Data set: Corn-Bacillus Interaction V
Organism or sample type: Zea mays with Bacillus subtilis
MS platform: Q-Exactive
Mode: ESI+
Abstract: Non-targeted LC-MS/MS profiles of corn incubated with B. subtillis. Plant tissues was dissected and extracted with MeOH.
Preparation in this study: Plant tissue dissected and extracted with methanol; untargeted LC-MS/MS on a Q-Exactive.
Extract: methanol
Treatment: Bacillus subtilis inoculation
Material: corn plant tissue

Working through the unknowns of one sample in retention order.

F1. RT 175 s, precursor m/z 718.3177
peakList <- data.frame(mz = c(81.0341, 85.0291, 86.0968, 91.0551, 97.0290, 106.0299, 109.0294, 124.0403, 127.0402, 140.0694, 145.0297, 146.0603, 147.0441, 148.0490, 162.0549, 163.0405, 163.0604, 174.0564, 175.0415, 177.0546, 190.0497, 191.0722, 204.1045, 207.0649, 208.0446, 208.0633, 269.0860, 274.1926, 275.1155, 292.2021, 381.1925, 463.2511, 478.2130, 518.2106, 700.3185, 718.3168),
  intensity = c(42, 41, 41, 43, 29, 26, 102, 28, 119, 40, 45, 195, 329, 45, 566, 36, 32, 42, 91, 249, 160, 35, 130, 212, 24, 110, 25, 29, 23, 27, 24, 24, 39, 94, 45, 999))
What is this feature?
Low-mass fragments fit 124.0403 C6H6NO2+, 109.0294 C6H5O2+, 97.0290 C5H5O2+, 91.0551 C7H7+, 86.0968 C5H12N+, 85.0291 C4H5O2+, 81.0341 C5H5O+. No confident formula. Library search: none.

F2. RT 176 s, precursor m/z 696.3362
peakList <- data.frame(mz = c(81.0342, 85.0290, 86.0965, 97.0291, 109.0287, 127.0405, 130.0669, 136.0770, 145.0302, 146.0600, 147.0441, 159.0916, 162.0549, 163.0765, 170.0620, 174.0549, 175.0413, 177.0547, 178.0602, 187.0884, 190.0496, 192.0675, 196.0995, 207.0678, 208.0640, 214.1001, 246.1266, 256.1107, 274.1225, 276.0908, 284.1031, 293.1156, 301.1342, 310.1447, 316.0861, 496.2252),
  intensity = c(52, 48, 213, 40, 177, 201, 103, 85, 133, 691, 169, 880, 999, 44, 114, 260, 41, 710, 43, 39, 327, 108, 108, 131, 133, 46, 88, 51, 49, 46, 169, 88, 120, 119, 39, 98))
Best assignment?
Low-mass fragments fit 159.0916 C10H11N2+, 86.0965 C5H12N+, 81.0342 C5H5O+. No confident formula. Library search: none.

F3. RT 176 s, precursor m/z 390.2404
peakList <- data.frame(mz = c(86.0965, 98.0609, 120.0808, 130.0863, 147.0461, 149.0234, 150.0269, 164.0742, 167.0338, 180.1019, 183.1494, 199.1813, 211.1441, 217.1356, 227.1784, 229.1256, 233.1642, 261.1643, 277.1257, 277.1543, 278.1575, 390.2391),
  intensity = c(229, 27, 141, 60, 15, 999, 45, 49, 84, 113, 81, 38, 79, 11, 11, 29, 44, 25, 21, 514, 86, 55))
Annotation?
Low-mass fragments fit 120.0808 C8H10N+, 86.0965 C5H12N+. No confident formula. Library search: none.

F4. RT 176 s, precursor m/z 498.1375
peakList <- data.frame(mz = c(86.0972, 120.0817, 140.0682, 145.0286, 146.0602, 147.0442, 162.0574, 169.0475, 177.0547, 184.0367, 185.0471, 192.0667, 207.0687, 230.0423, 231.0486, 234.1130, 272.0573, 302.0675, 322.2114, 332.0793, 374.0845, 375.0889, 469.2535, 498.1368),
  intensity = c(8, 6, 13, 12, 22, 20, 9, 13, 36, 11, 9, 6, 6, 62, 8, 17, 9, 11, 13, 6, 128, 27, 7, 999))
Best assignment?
Low-mass fragments fit 86.0972 C5H12N+. Formula candidates: C23H25NNaO10+ (score 0.26, explains 89%). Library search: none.

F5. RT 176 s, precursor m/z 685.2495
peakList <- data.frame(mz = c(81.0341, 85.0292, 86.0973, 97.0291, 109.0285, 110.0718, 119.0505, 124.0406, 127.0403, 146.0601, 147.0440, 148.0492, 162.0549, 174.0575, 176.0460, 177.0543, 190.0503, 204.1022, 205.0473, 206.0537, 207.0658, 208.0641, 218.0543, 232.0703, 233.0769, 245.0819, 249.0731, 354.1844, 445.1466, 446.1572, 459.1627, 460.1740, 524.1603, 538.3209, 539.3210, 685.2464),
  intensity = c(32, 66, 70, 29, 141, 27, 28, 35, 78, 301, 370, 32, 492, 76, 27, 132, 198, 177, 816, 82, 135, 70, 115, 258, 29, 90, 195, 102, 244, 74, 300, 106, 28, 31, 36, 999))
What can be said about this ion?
Low-mass fragments fit 86.0973 C5H12N+, 85.0292 C4H5O2+. No confident formula. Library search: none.

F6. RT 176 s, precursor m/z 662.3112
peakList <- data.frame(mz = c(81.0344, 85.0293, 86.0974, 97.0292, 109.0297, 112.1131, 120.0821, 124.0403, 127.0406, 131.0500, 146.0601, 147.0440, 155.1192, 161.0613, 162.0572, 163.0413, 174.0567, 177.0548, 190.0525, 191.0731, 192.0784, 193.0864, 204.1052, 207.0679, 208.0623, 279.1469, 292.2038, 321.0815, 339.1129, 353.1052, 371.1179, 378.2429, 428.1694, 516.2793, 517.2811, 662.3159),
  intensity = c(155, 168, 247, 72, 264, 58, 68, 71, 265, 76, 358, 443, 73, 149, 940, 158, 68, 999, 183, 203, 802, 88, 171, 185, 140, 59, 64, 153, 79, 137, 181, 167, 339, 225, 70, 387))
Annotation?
Low-mass fragments fit 124.0403 C6H6NO2+, 112.1131 C7H14N+, 97.0292 C5H5O2+, 86.0974 C5H12N+, 85.0293 C4H5O2+, 81.0344 C5H5O+. No confident formula. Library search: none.

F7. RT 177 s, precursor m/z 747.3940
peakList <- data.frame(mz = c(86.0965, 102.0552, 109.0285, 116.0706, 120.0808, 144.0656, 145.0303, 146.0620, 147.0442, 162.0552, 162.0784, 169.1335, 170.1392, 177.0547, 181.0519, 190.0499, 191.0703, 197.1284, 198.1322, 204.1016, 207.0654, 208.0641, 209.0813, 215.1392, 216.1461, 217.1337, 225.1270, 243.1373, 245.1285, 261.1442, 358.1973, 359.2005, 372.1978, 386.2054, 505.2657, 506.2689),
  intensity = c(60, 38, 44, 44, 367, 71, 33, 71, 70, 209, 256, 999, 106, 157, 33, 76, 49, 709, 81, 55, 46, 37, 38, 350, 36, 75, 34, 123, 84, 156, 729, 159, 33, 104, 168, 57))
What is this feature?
Low-mass fragments fit 144.0656 C6H10NO3+, 120.0808 C8H10N+, 86.0965 C5H12N+. No confident formula. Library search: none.

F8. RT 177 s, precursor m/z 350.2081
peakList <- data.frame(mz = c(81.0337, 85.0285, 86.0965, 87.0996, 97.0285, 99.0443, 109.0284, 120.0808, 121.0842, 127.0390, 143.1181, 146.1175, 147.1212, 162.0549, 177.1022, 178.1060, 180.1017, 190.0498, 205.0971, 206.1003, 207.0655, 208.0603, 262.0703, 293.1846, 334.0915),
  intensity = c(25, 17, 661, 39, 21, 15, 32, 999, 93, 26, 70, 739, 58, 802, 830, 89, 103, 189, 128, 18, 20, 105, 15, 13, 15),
  ann = c(NA, NA, "C5H12N+", NA, NA, NA, NA, "C8H10N+", NA, NA, "C7H15N2O+", "C7H16NO2+", NA, "C9H8NO2+", "C10H13N2O+", NA, "C10H14NO2+", "C10H8NO3+", "C11H13N2O2+", NA, NA, "C10H10NO4+", NA, NA, NA))
What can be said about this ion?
Likely formula C18H27N3O4 ([M+H]+, ion C18H28N3O4+).
Candidates for C18H27N3O4 [M+H]+, with the chance of each: COC(=O)C(CC(C)C)NC(=O)C(Cc1ccccc1)NC(=O)CN, p=25%; something else, p=75%

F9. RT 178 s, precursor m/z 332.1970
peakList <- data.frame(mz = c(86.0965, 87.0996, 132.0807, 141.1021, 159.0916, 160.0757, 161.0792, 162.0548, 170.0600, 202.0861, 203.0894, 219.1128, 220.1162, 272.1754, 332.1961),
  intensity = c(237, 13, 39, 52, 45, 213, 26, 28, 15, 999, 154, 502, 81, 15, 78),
  ann = c("C5H12N+", NA, NA, "C7H13N2O+", "C10H11N2+", "C10H10NO+", NA, NA, NA, "C12H12NO2+", NA, "C12H15N2O2+", NA, NA, "C18H26N3O3+ (precursor)"))
What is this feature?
[M+H]+ of C18H25N3O3; a weak lead is COC(=O)C(Cc1c[nH]c2ccccc12)NC(=O)C(N)CC(C)C or something close to it.
Candidates for C18H25N3O3 [M+H]+, with the chance of each: COC(=O)C(Cc1c[nH]c2ccccc12)NC(=O)C(N)CC(C)C, p=60%; CCC(C)C(N)C(=O)NC(Cc1c[nH]c2ccccc12)C(=O)OC, p=18%; something else, p=22%

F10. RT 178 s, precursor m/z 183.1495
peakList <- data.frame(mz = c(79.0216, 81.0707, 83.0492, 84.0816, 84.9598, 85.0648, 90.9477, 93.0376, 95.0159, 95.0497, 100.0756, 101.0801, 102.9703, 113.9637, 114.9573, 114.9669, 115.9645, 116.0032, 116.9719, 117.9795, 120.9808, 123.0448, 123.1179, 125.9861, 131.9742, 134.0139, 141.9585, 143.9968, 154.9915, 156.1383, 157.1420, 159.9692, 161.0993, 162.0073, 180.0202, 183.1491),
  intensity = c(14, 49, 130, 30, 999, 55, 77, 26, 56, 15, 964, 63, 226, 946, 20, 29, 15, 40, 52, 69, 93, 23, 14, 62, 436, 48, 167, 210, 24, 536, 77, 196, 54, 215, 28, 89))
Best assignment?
The ion is C10H19N2O+. A better scan would help confirm this. Much of the strong signal is not assigned to this ion.

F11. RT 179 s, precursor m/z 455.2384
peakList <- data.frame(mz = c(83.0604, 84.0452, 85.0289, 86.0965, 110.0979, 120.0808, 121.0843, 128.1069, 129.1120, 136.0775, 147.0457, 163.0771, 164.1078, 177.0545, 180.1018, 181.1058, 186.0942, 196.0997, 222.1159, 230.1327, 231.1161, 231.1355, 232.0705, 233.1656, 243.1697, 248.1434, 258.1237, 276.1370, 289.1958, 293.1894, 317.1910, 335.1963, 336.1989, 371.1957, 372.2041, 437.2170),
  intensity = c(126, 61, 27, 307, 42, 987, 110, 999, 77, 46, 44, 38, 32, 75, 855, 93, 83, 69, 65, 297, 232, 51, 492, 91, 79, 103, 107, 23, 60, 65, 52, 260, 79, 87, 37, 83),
  ann = c("C4H7N2+", "C4H6NO+", NA, "C5H12N+", NA, "C8H10N+", NA, "C7H14NO+", NA, NA, NA, NA, NA, "C10H9O3+", "C10H14NO2+", NA, NA, NA, NA, NA, "C18H15+", NA, "C8H12N2O6+•", "C14H21N2O+", "C12H23N2O3+", "C18H18N+", "C16H18O3+•", NA, NA, "C21H25O+", NA, "C18H27N2O4+", NA, "C21H27N2O4+ (loss of CH8O4)", NA, NA))
Which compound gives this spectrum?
Likely formula C22H34N2O8 ([M+H]+, ion C22H35N2O8+). A better scan would help confirm this.

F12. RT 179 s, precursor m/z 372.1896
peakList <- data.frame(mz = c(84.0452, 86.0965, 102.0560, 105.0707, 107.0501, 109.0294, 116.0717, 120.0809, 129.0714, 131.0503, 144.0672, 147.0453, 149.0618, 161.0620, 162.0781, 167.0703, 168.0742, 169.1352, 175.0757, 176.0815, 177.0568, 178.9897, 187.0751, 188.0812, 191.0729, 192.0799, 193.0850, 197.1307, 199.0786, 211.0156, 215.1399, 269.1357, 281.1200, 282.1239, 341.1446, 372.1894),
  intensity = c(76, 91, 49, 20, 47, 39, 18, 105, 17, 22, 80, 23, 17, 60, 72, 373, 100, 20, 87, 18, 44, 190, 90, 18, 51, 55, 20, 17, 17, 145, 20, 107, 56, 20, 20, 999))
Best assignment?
Low-mass fragments fit 120.0809 C8H10N+, 109.0294 C6H5O2+, 107.0501 C7H7O+, 105.0707 C8H9+, 102.0560 C4H8NO2+, 86.0965 C5H12N+, 84.0452 C4H6NO+. No confident formula. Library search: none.

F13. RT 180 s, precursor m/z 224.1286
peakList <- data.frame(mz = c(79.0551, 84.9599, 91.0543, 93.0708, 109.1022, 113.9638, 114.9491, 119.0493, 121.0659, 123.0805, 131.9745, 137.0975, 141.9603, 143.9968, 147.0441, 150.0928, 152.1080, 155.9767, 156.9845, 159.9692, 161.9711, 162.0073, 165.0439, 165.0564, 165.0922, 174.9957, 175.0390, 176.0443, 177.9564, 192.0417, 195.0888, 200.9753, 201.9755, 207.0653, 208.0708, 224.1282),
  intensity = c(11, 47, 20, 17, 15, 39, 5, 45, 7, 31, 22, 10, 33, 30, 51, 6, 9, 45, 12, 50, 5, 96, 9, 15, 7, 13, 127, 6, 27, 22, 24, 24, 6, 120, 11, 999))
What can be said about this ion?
Ion formula probably C12H18NO3+. The call may need more than this one scan.

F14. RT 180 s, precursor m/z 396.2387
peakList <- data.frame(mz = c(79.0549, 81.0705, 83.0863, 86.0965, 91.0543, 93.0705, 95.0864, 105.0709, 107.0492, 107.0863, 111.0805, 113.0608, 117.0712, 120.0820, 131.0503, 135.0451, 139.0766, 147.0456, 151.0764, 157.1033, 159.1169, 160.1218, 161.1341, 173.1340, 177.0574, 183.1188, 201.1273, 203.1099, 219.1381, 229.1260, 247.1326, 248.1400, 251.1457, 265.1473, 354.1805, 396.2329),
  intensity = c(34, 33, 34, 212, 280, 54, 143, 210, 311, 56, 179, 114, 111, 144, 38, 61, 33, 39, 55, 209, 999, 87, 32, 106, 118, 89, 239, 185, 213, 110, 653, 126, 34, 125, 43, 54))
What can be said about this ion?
Low-mass fragments fit 159.1169 C12H15+, 151.0764 C9H11O2+, 113.0608 C6H9O2+, 107.0863 C8H11+, 105.0709 C8H9+, 95.0864 C7H11+, 93.0705 C7H9+, 91.0543 C7H7+, 86.0965 C5H12N+. No confident formula. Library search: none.

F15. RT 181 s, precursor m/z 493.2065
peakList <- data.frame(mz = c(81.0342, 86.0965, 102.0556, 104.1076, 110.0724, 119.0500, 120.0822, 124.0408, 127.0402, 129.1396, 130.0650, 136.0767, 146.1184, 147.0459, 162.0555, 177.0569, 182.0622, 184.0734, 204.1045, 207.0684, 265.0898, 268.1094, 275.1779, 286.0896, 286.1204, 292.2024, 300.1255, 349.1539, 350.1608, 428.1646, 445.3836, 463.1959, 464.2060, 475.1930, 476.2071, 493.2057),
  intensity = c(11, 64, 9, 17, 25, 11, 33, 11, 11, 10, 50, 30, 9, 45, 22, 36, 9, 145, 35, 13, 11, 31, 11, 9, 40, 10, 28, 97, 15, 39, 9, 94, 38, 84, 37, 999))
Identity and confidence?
Neutral losses: CH2O to 463.1959. Low-mass fragments fit 146.1184 C7H16NO2+, 136.0767 C8H10NO+, 130.0650 C9H8N+, 129.1396 C7H17N2+, 104.1076 C5H14NO+, 102.0556 C4H8NO2+, 86.0965 C5H12N+, 81.0342 C5H5O+. Formula candidates: C24H28F3N4O4+ (score 0.22, explains 96%). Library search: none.
